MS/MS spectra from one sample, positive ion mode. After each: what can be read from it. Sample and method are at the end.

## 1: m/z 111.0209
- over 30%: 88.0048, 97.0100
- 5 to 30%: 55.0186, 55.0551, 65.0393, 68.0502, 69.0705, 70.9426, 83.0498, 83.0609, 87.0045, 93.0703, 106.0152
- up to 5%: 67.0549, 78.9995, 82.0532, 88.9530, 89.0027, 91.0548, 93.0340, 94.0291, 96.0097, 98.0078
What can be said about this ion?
Fragments with one fitting formula: 55.0186 C3H3O+. RT = 2 s

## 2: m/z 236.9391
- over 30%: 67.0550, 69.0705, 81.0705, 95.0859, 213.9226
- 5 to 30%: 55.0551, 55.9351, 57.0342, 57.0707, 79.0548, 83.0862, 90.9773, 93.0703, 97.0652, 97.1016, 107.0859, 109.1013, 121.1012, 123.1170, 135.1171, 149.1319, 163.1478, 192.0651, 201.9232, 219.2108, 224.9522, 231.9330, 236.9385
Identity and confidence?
Reads as inorganic or metal-containing ion. This scan alone may not settle the call. Confidence 0.78. RT = 3 s

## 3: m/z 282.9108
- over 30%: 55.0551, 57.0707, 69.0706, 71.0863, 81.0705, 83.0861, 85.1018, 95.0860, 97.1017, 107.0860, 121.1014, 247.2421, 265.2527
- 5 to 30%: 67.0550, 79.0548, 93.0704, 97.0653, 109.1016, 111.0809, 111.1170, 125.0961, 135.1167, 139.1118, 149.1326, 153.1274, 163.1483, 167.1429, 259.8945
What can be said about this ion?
Fragments with one fitting formula: 81.0705 C6H9+, 79.0548 C6H7+, 71.0863 C5H11+, 69.0706 C5H9+, 67.0550 C5H7+. RT = 3 s

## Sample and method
Source: Homo sapiens
Study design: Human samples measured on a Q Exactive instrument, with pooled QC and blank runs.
Method: Q Exactive
Study: data grenoble-08-06-2020-blabla
